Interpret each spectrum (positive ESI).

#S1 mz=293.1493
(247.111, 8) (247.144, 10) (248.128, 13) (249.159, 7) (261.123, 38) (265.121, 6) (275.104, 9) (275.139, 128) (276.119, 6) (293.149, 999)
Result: Tentatively Epiderstatin, CC1CC(C)C(O)=NC1=CC(=O)CC1CC(=O)N=C(O)C1 (C15H20N2O4, [M+H]+). (p = 0.57). Eluted at 3.2 min.
Fragment ions: 293.149 precursor | 275.139 C15H19N2O3+ (H2O lost) | 261.123 C14H17N2O3+ (CH4O lost) | 249.159 C14H21N2O2+ (CO2 lost) | 248.128 C14H18NO3+ (CH3NO lost)
Chance of each structure for C15H20N2O4 [M+H]+: Epiderstatin, CC1CC(C)C(O)=NC1=CC(=O)CC1CC(=O)N=C(O)C1 (57%) | CC1(C)CC(=N)C(=C(O)CC2CC(=O)NC(=O)C2)C(=O)C1 (3%) | not listed (40%)

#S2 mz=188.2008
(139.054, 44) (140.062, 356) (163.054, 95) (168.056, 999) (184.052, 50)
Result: Composition C11H26NO+; not identified further. A better scan would help confirm this. Eluted at 6.1 min.

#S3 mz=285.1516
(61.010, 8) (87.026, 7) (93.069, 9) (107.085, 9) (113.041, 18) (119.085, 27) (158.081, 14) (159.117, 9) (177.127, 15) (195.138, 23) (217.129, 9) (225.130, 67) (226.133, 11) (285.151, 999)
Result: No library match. Ranked ion formulas (unconfirmed): C15H25O3S+, score 0.66. If C15H25O3S+: peaks explained: 225.130 C13H21OS+, 195.138 C12H19O2+, 177.127 C12H17O+, 159.117 C12H15+, 119.085 C9H11+, 113.041 C6H9S+, 107.085 C8H11+, 93.069 C7H9+, 87.026 C4H7S+, 61.010 C2H5S+. Mass differences fit C2H4O2 to 225.130. Eluted at 3.3 min.

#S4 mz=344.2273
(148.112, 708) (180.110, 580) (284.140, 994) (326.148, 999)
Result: Composition C14H34NO8+; not identified further. A better scan would help confirm this. Eluted at 3.0 min.

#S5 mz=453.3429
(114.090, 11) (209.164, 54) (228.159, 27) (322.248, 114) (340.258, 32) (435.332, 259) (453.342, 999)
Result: Tentatively O=C1CCCCCNC(=O)CCCCCNC(=O)CCCCCNC(=O)CCCCCN1 (C24H44N4O4, [M+H]+). (p = 0.64). Eluted at 4.1 min.
Fragment ions: 453.342 precursor | 435.332 C24H43N4O3+ (H2O lost) | 340.258 C18H34N3O3+ | 322.248 C18H32N3O2+ | 228.159 C12H22NO3+ | 209.164 C12H21N2O+ | 114.090 C6H12NO+
Chance of each structure for C24H44N4O4 [M+H]+: O=C1CCCCCNC(=O)CCCCCNC(=O)CCCCCNC(=O)CCCCCN1 (64%) | not listed (36%)

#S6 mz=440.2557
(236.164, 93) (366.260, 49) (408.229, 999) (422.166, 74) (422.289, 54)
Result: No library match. Ranked ion formulas (unconfirmed): C23H39NO5P+, score 0.50. Top candidate: [M+H]+ of C23H38NO5P. If C23H39NO5P+: assigned ions: 408.229 C22H35NO4P+, 236.164 C14H22NO2+. Mass differences fit CH4O to 408.229. Eluted at 5.8 min.

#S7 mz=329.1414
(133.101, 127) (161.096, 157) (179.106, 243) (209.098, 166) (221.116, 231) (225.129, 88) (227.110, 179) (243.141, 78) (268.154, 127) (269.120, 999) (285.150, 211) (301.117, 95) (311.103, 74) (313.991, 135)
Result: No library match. Ranked ion formulas (unconfirmed): C16H25O5S+, score 0.55. Top candidate: [M+H]+ of C16H24O5S. If C16H25O5S+: main product ions: 285.150 C15H25O3S+, 269.120 C14H21O3S+, 243.141 C13H23O2S+, 227.110 C12H19O2S+, 225.129 C13H21OS+, 221.116 C13H17O3+, 209.098 C12H17OS+, 179.106 C11H15O2+, 161.096 C11H13O+, 133.101 C10H13+. Mass differences fit CO2 to 285.150, C2H4O2 to 269.120. Eluted at 3.3 min.

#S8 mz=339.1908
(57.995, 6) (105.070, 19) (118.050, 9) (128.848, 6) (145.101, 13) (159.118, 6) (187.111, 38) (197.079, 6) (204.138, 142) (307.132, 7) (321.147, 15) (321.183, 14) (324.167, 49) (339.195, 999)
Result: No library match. Ranked ion formulas (unconfirmed): C17H27N2O5+, score 0.88. Top candidate: [M+H]+ of C17H26N2O5. If C17H27N2O5+: assigned ions: 204.138 C13H18NO+, 187.111 C13H15O+, 145.101 C11H13+, 118.050 C4H8NO3+, 105.070 C8H9+. Eluted at 3.4 min.

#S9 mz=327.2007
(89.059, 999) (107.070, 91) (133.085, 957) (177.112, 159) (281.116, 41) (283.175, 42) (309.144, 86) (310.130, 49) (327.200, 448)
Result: [M+H]+ of C14H30O8, probably heptaethylene glycol, OCCOCCOCCOCCOCCOCCOCCO. (p = 0.87). Eluted at 3.0 min.
Fragment ions: 327.200 precursor | 283.175 C12H27O7+ (C2H4O lost) | 177.112 C8H17O4+ (*CCOCCOCCOCCO) | 133.085 C6H13O3+ (*CCOCCOCCO) | 107.070 C4H11O3+ (*OCCOCCO) | 89.059 C4H9O2+ (*CCOCCO)
Chance of each structure for C14H30O8 [M+H]+: heptaethylene glycol, OCCOCCOCCOCCOCCOCCOCCO (87%) | not listed (13%)

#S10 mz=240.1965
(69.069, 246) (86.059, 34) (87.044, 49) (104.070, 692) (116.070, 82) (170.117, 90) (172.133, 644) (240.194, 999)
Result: C14H26NO2+; most likely C14H25NO2 as [M+H]+. No structure assigned. (p = 0.85). Eluted at 4.5 min.
Fragment ions: 240.194 precursor | 172.133 C9H18NO2+ (C5H8 lost) | 170.117 C9H16NO2+ (C5H10 lost) | 116.070 C5H10NO2+ | 104.070 C4H10NO2+ | 87.044 C4H7O2+ | 86.059 C4H8NO+ | 69.069 C5H9+
Chance of each structure for C14H25NO2 [M+H]+: CC(C)=CCN(CC=C(C)C)CCCC(=O)O (in silico) (11%) | not listed (89%)

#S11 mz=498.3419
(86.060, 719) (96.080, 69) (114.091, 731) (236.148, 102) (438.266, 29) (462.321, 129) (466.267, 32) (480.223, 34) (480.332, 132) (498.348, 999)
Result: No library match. Ranked ion formulas (unconfirmed): C27H48NO7+, score 0.95. Top candidate: [M+H]+ of C27H47NO7. If C27H48NO7+: fragment formulas: 462.321 C27H44NO5+, 236.148 C10H22NO5+, 114.091 C6H12NO+, 96.080 C6H10N+, 86.060 C4H8NO+. Mass differences fit 2 H2O to 462.321. Eluted at 5.4 min.

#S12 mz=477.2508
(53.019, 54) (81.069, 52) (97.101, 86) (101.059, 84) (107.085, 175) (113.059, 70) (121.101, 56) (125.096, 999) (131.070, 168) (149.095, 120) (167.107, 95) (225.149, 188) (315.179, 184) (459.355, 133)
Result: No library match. No formula scored well. Fragments with one fitting formula: 131.070 C6H11O3+, 125.096 C8H13O+, 121.101 C9H13+, 113.059 C6H9O2+, 107.085 C8H11+, 101.059 C5H9O2+, 97.101 C7H13+, 81.069 C6H9+. Eluted at 5.4 min.

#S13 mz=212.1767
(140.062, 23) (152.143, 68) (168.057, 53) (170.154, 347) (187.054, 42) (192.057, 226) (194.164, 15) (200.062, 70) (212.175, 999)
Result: Tentative composition C11H22N3O+. (p = 0.63). Eluted at 4.9 min.
Fragment ions: 212.175 precursor | 194.164 C11H20N3+ (H2O lost) | 170.154 C10H20NO+ (CH2N2 lost) | 152.143 C10H18N+ (CH4N2O lost)

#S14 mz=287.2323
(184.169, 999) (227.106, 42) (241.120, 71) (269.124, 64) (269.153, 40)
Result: Tentative composition C15H31N2O3+. Class: Carboxylic acids and derivatives. (p = 0.67). Eluted at 5.0 min.
Fragment ions: 184.169 C11H22NO+
Chance of each structure for C15H30N2O3 [M+H]+: carboxymethyl-dimethyl-[3-(octanoylamino)propyl]azanium, CCCCCCCC(=O)NCCC[N+](C)(C)CC(=O)[O-] (49%) | not listed (51%)

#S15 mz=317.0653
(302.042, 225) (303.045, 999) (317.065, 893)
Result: Composition C16H13O7+; not identified further. Eluted at 5.8 min.

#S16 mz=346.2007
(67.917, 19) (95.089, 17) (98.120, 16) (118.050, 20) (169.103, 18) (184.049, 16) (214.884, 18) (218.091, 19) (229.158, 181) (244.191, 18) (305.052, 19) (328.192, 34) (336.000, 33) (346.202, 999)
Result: Tentative composition C20H28NO4+. (p = 0.87). Eluted at 5.9 min.
Fragment ions: 346.202 precursor | 229.158 C16H21O+ | 118.050 C4H8NO3+

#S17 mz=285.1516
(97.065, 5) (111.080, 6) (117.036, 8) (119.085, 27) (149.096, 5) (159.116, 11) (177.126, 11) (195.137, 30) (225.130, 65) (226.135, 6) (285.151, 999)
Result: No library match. Ranked ion formulas (unconfirmed): C15H25O3S+, score 0.89. Top candidate: [M+H]+ of C15H24O3S. If C15H25O3S+: peaks explained: 225.130 C13H21OS+, 195.137 C12H19O2+, 177.126 C12H17O+, 159.116 C12H15+, 149.096 C10H13O+, 119.085 C9H11+, 117.036 C5H9OS+, 111.080 C7H11O+, 97.065 C6H9O+. Mass differences fit C2H4O2 to 225.130. Eluted at 3.5 min.

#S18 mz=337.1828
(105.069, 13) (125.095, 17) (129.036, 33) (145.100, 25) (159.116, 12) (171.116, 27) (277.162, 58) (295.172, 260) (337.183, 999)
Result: Tentative composition C19H29O3S+. (p = 0.82). Eluted at 5.3 min.
Fragment ions: 337.183 precursor | 295.172 C17H27O2S+ (C2H2O lost) | 277.162 C17H25OS+ (C2H4O2 lost) | 171.116 C13H15+ | 159.116 C12H15+ | 145.100 C11H13+ | 129.036 C6H9OS+ | 125.095 C8H13O+ | 105.069 C8H9+

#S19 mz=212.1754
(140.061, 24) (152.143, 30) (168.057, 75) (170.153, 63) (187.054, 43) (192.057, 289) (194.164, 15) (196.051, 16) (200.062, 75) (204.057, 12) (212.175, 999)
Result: Tentative composition C11H22N3O+. This spectrum alone may not be enough to confirm it. Eluted at 4.9 min.

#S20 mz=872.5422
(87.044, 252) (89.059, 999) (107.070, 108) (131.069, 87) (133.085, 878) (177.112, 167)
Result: [M+NH4]+ of C38H78O20, probably OCCOCCOCCOCCOCCOCCOCCOCCOCCOCCOCCOCCOCCOCCOCCOCCOCCOCCOCCO. (p = 0.73). Eluted at 4.9 min.
Fragment ions: 177.112 C8H17O4+ (*CCOCCOCCOCCO) | 133.085 C6H13O3+ (*CCOCCOCCO) | 131.069 C6H11O3+ | 107.070 C4H11O3+ (*OCCOCCO) | 89.059 C4H9O2+ (*CCOCCO) | 87.044 C4H7O2+
Chance of each structure for C38H78O20 [M+NH4]+: OCCOCCOCCOCCOCCOCCOCCOCCOCCOCCOCCOCCOCCOCCOCCOCCOCCOCCOCCO (73%) | not listed (27%)

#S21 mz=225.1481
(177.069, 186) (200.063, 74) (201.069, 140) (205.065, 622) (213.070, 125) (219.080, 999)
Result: Tentative composition C13H21O3+. This spectrum alone may not be enough to confirm it. Eluted at 4.9 min.

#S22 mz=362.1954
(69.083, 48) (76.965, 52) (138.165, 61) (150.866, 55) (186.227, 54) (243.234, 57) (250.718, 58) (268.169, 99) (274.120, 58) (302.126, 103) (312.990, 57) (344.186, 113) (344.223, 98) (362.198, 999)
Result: Tentative composition C20H28NO5+. Eluted at 6.0 min.

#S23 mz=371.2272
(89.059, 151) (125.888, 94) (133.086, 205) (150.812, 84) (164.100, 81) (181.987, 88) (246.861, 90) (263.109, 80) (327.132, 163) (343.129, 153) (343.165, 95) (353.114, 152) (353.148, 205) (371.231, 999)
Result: Tentative composition C16H35O9+. A better scan would help confirm this. Eluted at 3.3 min.

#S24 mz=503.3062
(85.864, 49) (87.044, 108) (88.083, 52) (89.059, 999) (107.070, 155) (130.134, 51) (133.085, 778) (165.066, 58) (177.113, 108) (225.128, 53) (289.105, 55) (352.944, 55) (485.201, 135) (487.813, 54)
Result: [M+H]+ of C22H46O12, probably undecaethylene glycol, OCCOCCOCCOCCOCCOCCOCCOCCOCCOCCOCCO. Class: Organooxygen compounds. A better scan would help confirm this. (p = 0.90). Eluted at 4.0 min.
Fragment ions: 133.085 C6H13O3+ (*CCOCCOCCO) | 107.070 C4H11O3+ (*OCCOCCO) | 89.059 C4H9O2+ (*CCOCCO) | 87.044 C4H7O2+
Chance of each structure for C22H46O12 [M+H]+: undecaethylene glycol, OCCOCCOCCOCCOCCOCCOCCOCCOCCOCCOCCO (90%) | not listed (10%)

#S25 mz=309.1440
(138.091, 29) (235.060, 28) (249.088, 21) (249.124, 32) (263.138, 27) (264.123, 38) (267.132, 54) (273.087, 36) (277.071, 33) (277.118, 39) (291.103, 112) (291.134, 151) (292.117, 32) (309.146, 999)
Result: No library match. No formula scored well. Mass differences fit NH3 to 292.117, CH4O to 277.118, C2H2O to 267.132, CH2O2 to 263.138. Fragments with one fitting formula: 138.091 C8H12NO+. Eluted at 3.2 min.

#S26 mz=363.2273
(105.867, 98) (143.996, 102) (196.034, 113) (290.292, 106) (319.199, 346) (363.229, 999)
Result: Tentative composition C20H31N2O4+. A better scan would help confirm this. Eluted at 3.7 min.

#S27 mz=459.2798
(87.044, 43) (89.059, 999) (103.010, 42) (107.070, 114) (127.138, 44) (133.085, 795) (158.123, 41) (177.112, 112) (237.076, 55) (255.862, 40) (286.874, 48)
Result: [M+H]+ of C20H42O11, probably decaethylene glycol, OCCOCCOCCOCCOCCOCCOCCOCCOCCOCCO. (p = 0.89). Eluted at 3.8 min.
Fragment ions: 237.076 C12H13O5+ | 177.112 C8H17O4+ (*CCOCCOCCOCCO) | 133.085 C6H13O3+ (*CCOCCOCCO) | 107.070 C4H11O3+ (*OCCOCCO) | 89.059 C4H9O2+ (*CCOCCO) | 87.044 C4H7O2+
Chance of each structure for C20H42O11 [M+H]+: decaethylene glycol, OCCOCCOCCOCCOCCOCCOCCOCCOCCOCCO (89%) | not listed (11%)

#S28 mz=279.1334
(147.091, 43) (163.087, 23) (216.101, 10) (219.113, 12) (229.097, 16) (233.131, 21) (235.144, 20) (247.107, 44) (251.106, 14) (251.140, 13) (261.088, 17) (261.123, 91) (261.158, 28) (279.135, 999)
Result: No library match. Ranked ion formulas (unconfirmed): C14H19N2O4+, score 0.90. Top candidate: [M+H]+ of C14H18N2O4. If C14H19N2O4+: peaks explained: 261.123 C14H17N2O3+, 247.107 C13H15N2O3+, 235.144 C13H19N2O2+, 229.097 C13H13N2O2+, 219.113 C12H15N2O2+, 216.101 C13H14NO2+, 147.091 C9H11N2+. Mass differences fit H2O to 261.123, CH4O to 247.107, C5H8O4 to 147.091. Eluted at 3.1 min.

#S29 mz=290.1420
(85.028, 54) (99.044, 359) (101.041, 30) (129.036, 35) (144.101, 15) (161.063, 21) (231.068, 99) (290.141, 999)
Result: Tentative composition C13H24NO4S+. A better scan would help confirm this. (p = 0.84). Eluted at 3.3 min.
Fragment ions: 290.141 precursor | 231.068 C10H15O4S+ (C3H9N lost) | 161.063 C7H13O2S+ | 144.101 C7H14NO2+ | 129.036 C6H9OS+ | 101.041 C5H9S+ | 99.044 C5H7O2+ | 85.028 C4H5O2+

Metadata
Source given for the study: environmental samples
Mass spectrometer: LTQ Orbitrap Elite
Study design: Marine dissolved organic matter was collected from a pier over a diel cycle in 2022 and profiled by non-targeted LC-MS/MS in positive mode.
This injection: method: positive mode DDA LC-MS/MS, LTQ Orbitrap Elite; material: seawater dissolved organic matter; extract: PPL solid-phase extraction; setting: coastal pier, diel sampling
Dataset: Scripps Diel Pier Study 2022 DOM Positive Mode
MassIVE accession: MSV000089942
